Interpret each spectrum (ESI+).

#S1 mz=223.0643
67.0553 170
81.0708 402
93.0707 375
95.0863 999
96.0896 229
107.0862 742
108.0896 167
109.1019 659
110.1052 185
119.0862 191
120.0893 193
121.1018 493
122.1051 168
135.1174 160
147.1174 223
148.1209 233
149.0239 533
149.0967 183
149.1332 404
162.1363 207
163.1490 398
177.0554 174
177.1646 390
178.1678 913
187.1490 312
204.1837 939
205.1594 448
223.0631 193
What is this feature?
Small ions: 119.0862 C9H11+, 107.0862 C8H11+, 95.0863 C7H11+, 93.0707 C7H9+, 81.0708 C6H9+, 67.0553 C5H7+. Eluted at 18.7 min.

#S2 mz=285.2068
67.0552 231 C5H7+
69.0708 157 C5H9+
79.0551 92 C6H7+
81.0708 391 C6H9+
83.0864 166 C6H11+
93.0707 218 C7H9+
95.0863 514 C7H11+
97.0655 126 C6H9O+
97.1019 114 C7H13+
99.0813 80 C6H11O+
105.0704 73 C8H9+
107.0863 212 C8H11+
109.1019 421 C8H13+
111.0811 77 C7H11O+
119.0862 99 C9H11+
121.1018 432 C9H13+
123.1175 171 C9H15+
133.1017 114 C10H13+
135.1174 789 C10H15+
147.1174 89 C11H15+
149.1330 464 C11H17+
161.1328 72
175.1487 87 C13H19+
189.1643 129 C14H21+ loss of C2H8O4
231.2113 243
249.1862 74 C16H25O2+ loss of 2 H2O
249.2221 249
267.2329 999
What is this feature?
Composition C16H29O4+; not identified further. Confidence 1.00. Eluted at 18.7 min.

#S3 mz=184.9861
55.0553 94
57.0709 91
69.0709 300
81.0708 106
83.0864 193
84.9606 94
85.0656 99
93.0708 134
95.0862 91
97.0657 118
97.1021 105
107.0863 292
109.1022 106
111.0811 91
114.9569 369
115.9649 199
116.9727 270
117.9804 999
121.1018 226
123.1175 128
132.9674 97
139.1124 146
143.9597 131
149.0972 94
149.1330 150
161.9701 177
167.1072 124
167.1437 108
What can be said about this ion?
No confident match or formula. Eluted at 18.7 min.

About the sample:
Source given for the study: C57BL/6
Acquired on: Q-Exactive
Study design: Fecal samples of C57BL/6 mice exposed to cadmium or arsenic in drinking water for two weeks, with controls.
Method: nanoLC Q-Exactive positive DDA
Dataset: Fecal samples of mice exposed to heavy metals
